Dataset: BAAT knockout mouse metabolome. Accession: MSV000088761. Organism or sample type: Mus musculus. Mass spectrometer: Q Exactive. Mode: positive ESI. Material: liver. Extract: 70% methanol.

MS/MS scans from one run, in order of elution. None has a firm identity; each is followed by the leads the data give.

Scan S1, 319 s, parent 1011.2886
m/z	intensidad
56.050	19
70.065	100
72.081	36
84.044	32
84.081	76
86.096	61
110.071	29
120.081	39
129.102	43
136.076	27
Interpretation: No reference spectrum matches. No formula scored well. Fragments with one fitting formula: 110.071 C5H8N3+, 86.096 C5H12N+, 84.081 C5H10N+, 84.044 C4H6NO+, 72.081 C4H10N+, 70.065 C4H8N+, 56.050 C3H6N+.

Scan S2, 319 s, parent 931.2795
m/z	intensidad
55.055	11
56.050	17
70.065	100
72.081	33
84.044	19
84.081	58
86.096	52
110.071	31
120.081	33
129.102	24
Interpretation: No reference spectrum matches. No formula scored well. Fragments with one fitting formula: 110.071 C5H8N3+, 86.096 C5H12N+, 84.081 C5H10N+, 84.044 C4H6NO+, 72.081 C4H10N+, 70.065 C4H8N+, 56.050 C3H6N+, 55.055 C4H7+.

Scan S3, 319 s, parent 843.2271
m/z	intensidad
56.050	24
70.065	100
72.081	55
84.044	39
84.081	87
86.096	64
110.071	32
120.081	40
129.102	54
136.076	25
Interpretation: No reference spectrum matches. No formula scored well. Fragments with one fitting formula: 110.071 C5H8N3+, 86.096 C5H12N+, 84.081 C5H10N+, 84.044 C4H6NO+, 72.081 C4H10N+, 70.065 C4H8N+, 56.050 C3H6N+.

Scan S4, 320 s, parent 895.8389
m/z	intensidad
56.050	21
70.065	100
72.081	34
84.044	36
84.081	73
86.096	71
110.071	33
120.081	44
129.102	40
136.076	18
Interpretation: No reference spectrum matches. No formula scored well. Fragments with one fitting formula: 110.071 C5H8N3+, 86.096 C5H12N+, 84.081 C5H10N+, 84.044 C4H6NO+, 72.081 C4H10N+, 70.065 C4H8N+, 56.050 C3H6N+.

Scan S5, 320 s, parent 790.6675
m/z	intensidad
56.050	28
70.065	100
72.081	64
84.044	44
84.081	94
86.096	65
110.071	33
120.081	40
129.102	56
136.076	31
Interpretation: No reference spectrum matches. No formula scored well. Fragments with one fitting formula: 110.071 C5H8N3+, 86.096 C5H12N+, 84.081 C5H10N+, 84.044 C4H6NO+, 72.081 C4H10N+, 70.065 C4H8N+, 56.050 C3H6N+.

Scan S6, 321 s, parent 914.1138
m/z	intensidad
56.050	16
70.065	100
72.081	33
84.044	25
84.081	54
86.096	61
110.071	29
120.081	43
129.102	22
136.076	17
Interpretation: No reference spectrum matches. No formula scored well. Fragments with one fitting formula: 110.071 C5H8N3+, 86.096 C5H12N+, 84.081 C5H10N+, 84.044 C4H6NO+, 72.081 C4H10N+, 70.065 C4H8N+, 56.050 C3H6N+.

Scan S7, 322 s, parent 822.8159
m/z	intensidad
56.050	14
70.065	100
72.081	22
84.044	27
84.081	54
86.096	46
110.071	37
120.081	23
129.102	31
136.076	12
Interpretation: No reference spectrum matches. No formula scored well. Fragments with one fitting formula: 110.071 C5H8N3+, 86.096 C5H12N+, 84.081 C5H10N+, 84.044 C4H6NO+, 72.081 C4H10N+, 70.065 C4H8N+, 56.050 C3H6N+.

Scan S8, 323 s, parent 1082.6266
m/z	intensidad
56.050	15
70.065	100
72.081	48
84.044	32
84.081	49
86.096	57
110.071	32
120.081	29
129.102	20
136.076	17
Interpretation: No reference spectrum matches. No formula scored well. Fragments with one fitting formula: 110.071 C5H8N3+, 86.096 C5H12N+, 84.081 C5H10N+, 84.044 C4H6NO+, 72.081 C4H10N+, 70.065 C4H8N+, 56.050 C3H6N+.
